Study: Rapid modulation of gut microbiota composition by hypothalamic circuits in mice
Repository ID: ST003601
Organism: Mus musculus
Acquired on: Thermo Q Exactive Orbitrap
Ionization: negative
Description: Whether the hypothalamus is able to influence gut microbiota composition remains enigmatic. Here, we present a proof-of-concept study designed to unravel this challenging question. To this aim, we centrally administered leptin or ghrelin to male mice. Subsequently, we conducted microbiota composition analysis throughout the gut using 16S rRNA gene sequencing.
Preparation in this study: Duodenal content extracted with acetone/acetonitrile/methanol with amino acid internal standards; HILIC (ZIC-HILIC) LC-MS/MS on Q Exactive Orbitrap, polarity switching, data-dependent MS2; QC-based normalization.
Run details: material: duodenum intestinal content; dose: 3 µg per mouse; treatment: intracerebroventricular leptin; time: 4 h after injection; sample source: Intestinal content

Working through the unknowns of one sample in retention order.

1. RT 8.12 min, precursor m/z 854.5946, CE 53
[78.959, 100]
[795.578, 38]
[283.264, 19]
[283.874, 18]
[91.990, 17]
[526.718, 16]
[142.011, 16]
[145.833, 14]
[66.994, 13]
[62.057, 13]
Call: C47H85NO10P-; most likely C46H84NO8P as [M+HCOO]-. No structure assigned. This scan alone may not settle the call.
Assigned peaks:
- 795.578 C45H82NO8P-•
- 283.264 C18H35O2-
- 78.959 O3P-

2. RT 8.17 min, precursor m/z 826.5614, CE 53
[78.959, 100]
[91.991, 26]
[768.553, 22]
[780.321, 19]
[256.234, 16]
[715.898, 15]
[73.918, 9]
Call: Ion formula probably C45H81NO10P-. This scan alone may not settle the call.
Assigned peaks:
- 78.959 O3P-

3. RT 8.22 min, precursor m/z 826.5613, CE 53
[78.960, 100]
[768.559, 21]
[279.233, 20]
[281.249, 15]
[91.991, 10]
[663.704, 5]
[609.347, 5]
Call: Ion formula probably C45H81NO10P-. This scan alone may not settle the call.
Assigned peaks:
- 281.249 C18H33O2-
- 279.233 C18H31O2-
- 78.960 O3P-

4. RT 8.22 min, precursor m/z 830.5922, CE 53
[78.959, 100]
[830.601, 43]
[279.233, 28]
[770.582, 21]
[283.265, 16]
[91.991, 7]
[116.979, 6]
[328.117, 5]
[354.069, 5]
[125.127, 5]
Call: A weak lead: PC 36:2, C44H84NO8P, [M+HCOO]-.
Assigned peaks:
- 830.601 precursor
- 328.117 C11H23NO8P-
- 283.265 C18H35O2-
- 279.233 C18H31O2-
- 78.959 O3P-

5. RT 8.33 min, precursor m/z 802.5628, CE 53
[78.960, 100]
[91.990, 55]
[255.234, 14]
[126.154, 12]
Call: C43H81NO10P-; most likely C42H80NO8P as [M+HCOO]-. No structure assigned. Likely class: Glycerophospholipids. This scan alone may not settle the call.
Assigned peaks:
- 255.234 C16H31O2-
- 78.960 O3P-

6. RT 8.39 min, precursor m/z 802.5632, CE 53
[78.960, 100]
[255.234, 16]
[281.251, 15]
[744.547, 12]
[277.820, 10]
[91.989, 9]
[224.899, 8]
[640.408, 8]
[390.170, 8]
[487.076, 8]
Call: C43H81NO10P-; most likely C42H80NO8P as [M+HCOO]-. No structure assigned. Likely class: Glycerophospholipids. This scan alone may not settle the call.
Assigned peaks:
- 390.170 C17H29NO7P-
- 255.234 C16H31O2-
- 78.960 O3P-

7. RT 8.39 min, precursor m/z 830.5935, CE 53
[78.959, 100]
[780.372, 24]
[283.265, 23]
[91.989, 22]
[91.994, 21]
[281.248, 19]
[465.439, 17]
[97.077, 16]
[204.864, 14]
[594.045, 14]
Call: Ion formula probably C45H85NO10P-. This scan alone may not settle the call.
Assigned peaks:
- 283.265 C18H35O2-
- 281.248 C18H33O2-
- 78.959 O3P-

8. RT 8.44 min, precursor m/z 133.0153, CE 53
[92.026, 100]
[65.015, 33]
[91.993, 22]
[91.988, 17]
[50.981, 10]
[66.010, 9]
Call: Ion formula probably C5HN4O-. This scan alone may not settle the call. Some main peaks are unassigned, so the spectrum may be mixed.

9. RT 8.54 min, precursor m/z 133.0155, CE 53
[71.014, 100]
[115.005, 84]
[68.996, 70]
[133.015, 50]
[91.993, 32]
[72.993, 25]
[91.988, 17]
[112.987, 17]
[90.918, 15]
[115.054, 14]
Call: Mass differences fit H2O to 115.005, C2H4O2 to 72.993. By mass alone: 72.993 C2HO3-, 71.014 C3H3O2-. No confident formula. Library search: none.

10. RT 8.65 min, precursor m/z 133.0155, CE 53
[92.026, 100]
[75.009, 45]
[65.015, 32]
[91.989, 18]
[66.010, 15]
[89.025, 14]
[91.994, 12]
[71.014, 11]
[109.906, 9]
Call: Ion formula probably C5HN4O-. Some main peaks are unassigned, so the spectrum may be mixed.

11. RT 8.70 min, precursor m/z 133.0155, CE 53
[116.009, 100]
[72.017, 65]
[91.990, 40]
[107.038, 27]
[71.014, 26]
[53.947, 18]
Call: Ion formula probably C5HN4O-. This scan alone may not settle the call. Some main peaks are unassigned, so the spectrum may be mixed.

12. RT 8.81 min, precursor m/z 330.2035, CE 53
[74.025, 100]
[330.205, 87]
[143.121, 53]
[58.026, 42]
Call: Ion formula probably C15H28N3O5-.
Ranked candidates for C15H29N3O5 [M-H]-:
- 0.27 Ile-Leu-Ser, CCC(C)C(N)C(=O)NC(CC(C)C)C(=O)NC(CO)C(=O)O
- 0.06 Leu-Leu-Ser, CC(C)CC(N)C(=O)NC(CC(C)C)C(=O)NC(CO)C(=O)O
- 0.04 Ile-Ile-Ser, CCC(C)C(N)C(=O)NC(C(=O)NC(CO)C(=O)O)C(C)CC
- 0.04 Leu-Ile-Ser, CCC(C)C(NC(=O)C(N)CC(C)C)C(=O)NC(CO)C(=O)O
- 0.03 Val-Leu-Thr, CC(C)CC(NC(=O)C(N)C(C)C)C(=O)NC(C(=O)O)C(C)O
- 0.56 other
Assigned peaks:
- 330.205 precursor
- 74.025 C2H4NO2-

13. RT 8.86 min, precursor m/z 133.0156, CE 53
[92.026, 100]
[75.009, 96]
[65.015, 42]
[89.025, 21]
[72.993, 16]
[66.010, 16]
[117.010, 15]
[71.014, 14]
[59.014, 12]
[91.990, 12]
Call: The ion is C4H5O5-. Some main peaks are unassigned, so the spectrum may be mixed.

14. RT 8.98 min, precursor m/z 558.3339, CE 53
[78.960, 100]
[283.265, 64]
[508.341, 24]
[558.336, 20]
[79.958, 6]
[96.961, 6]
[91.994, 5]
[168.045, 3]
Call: A weak lead: LPC 18:0, C26H54NO7P, [M+Cl]-.
Assigned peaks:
- 558.336 precursor
- 283.265 C18H35O2-

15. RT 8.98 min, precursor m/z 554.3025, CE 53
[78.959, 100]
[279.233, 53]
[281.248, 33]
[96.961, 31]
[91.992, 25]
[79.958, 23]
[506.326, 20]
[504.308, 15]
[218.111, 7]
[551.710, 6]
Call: A weak lead: LPC 18:2, C26H50NO7P, [M+Cl]-. This scan alone may not settle the call.
Assigned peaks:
- 281.248 C18H33O2-
- 279.233 C18H31O2-
- 91.992 C2H3ClNO-
